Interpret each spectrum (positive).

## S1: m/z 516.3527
[m_z: 73.0286; rel_int: 100; label: C3H5O2+ | m_z: 89.0597; rel_int: 98 | m_z: 57.0703; rel_int: 81; label: C4H9+ | m_z: 117.0545; rel_int: 78; label: C5H9O3+ | m_z: 121.0647; rel_int: 70; label: C8H9O+ | m_z: 133.0858; rel_int: 66 | m_z: 359.2061; rel_int: 58; label: C18H31O7+ | m_z: 165.0909; rel_int: 58; label: C10H13O2+ | m_z: 277.2155; rel_int: 44; label: C18H29O2+ | m_z: 233.1900; rel_int: 36; label: C16H25O+]
Annotation: Ion C27H50NO8+, likely [M+NH4]+ of C27H46O8; structure open. Retention 417 s.
Possible structures for C27H46O8 [M+NH4]+ (probability): CC(C)(C)CC(C)(C)c1ccc(OCCOCCOCCOCCOCCOCCOC=O)cc1 (in silico) (16%) | other (84%)

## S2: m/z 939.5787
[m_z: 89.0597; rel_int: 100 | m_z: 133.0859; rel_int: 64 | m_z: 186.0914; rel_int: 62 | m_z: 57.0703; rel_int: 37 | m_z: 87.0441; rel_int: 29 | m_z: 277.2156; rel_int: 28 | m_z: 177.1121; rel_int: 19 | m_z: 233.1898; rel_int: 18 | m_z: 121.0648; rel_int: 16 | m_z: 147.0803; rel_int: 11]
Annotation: By mass alone: 133.0859 C6H13O3+, 121.0648 C8H9O+, 89.0597 C4H9O2+, 87.0441 C4H7O2+, 57.0703 C4H9+. Possible markers: 133.0859 (polyethylene glycol unit), 89.0597 (polyethylene glycol unit). Retention 417 s.

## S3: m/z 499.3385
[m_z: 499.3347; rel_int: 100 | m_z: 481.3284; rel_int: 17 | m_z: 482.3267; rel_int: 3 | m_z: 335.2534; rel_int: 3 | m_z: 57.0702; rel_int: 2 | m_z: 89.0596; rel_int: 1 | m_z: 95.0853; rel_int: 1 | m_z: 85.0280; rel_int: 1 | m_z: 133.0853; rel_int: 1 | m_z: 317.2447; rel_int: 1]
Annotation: Losses from the precursor: H2O to 481.3284. By mass alone: 95.0853 C7H11+, 89.0596 C4H9O2+, 85.0280 C4H5O2+, 57.0702 C4H9+. Formula candidates: C26H47N2O7+, score 0.47. Retention 413 s.

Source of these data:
Organism or sample type: Homo sapiens
Instrument: Q Exactive
Run details: material: stool; method: C18 RP UHPLC positive, Q Exactive; treatment: stored in buffer
Data set: Neurogerm Core buffer-stored samples.
Keywords: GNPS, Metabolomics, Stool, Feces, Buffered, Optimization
